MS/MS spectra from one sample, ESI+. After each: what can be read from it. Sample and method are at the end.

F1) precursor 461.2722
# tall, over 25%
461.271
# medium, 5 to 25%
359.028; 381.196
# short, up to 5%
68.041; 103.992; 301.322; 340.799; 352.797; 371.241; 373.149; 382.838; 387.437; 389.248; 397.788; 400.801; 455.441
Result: Likely siloxane background ion. This scan alone may not settle the call. Confidence 0.93. RT = 927 s

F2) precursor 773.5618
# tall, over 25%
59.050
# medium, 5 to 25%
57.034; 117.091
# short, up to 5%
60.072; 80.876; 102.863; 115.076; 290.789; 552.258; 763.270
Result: Likely CC(O)COC(C)COC(C)COC(C)COC(C)COC(C)COC(C)COC(C)COC(C)COC(C)COC(C)COC(C)COC(C)CO (C39H80O14, [M+H]+). Class: Organooxygen compounds. Confidence 0.77. RT = 929 s.
Chance of each structure for C39H80O14 [M+H]+: 77% CC(O)COC(C)COC(C)COC(C)COC(C)COC(C)COC(C)COC(C)COC(C)COC(C)COC(C)COC(C)COC(C)CO; 23% something else
Peak assignments: 57.034 C3H5O+; 59.050 C3H7O+; 117.091 C6H13O2+

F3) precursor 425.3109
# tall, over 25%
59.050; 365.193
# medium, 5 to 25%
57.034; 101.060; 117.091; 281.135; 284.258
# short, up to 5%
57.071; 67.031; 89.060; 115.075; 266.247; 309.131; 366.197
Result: Likely PPG (7), CC(O)COC(C)COC(C)COC(C)COC(C)COC(C)COC(C)CO or a close isomer (C21H44O8, [M+H]+). Class: Organooxygen compounds. Confidence 0.89. RT = 930 s.
Chance of each structure for C21H44O8 [M+H]+: 31% PPG (7), CC(O)COC(C)COC(C)COC(C)COC(C)COC(C)COC(C)CO; 3% OCCCOCCCOCCCOCCCOCCCOCCCOCCCO; 66% something else
Peak assignments: 57.034 C3H5O+; 59.050 C3H7O+; 101.060 C5H9O2+; 117.091 C6H13O2+

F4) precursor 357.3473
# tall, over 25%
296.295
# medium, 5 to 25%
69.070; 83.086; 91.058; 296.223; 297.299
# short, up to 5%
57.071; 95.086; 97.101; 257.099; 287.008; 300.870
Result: Ion formula probably C21H45N2O2+. Confidence 0.65. RT = 932 s.
Chance of each structure for C21H44N2O2 [M+H]+: 25% 3-(hexadecanoylamino)-N,N-dimethylpropan-1-amine oxide, CCCCCCCCCCCCCCCC(=O)NCCC[N+](C)(C)[O-]; 75% something else
Peak assignments: 69.070 C5H9+; 83.086 C6H11+; 97.101 C7H13+; 296.295 C19H38NO+

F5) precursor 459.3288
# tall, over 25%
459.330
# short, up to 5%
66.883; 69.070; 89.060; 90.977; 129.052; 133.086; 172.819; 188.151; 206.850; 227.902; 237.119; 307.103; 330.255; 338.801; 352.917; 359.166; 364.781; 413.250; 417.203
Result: Ion formula probably C23H48NaO7+. This scan alone may not settle the call. RT = 934 s

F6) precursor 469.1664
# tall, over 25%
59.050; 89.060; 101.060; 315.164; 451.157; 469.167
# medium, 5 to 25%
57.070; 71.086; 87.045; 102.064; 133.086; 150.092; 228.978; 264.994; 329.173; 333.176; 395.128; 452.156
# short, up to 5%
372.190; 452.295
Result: Neutral losses: H2O to 451.157. Fragments with one fitting formula: 150.092 C9H12NO+, 133.086 C6H13O3+, 101.060 C5H9O2+, 89.060 C4H9O2+, 87.045 C4H7O2+, 57.070 C4H9+. Commonly read as 89.060 (polyethylene glycol unit), though other structures fit. RT = 936 s

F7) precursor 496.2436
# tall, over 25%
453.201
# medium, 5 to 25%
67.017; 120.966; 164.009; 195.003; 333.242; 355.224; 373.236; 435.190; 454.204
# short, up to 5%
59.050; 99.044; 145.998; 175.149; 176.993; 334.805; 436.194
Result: Likely formula C23H40NO7P ([M+Na]+, ion C23H40NNaO7P+). Class: Glycerophospholipids. Confidence 0.98. RT = 936 s.
Peak assignments: 59.050 C3H7O+; 67.017 C4H3O+; 99.044 C5H7O2+; 164.009 C2H8NNaO4P+; 176.993 C3H7NaO5P+; 195.003 C3H9NaO6P+; 333.242 C21H33O3+; 355.224 C21H32NaO3+; 453.201 C21H35NaO7P+

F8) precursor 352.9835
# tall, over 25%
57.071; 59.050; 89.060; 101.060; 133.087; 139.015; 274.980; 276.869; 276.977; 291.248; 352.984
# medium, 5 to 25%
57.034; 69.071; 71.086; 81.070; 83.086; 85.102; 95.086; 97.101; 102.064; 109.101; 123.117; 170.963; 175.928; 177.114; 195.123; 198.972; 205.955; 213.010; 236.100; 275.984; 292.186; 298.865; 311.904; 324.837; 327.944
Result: Fragments with one fitting formula: 133.087 C6H13O3+, 123.117 C9H15+, 109.101 C8H13+, 101.060 C5H9O2+, 97.101 C7H13+, 95.086 C7H11+, 89.060 C4H9O2+, 85.102 C6H13+, 83.086 C6H11+, 81.070 C6H9+, 71.086 C5H11+, 59.050 C3H7O+. Commonly read as 133.087 (polyethylene glycol unit), 89.060 (polyethylene glycol unit), though other structures fit. RT = 945 s

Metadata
Sample origin: Bathymodiolus brooksi
MS platform: Q Exactive
Preparation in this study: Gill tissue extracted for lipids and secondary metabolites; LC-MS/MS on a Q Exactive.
This injection: material: gill tissue
Dataset: Bathymodiolus comp
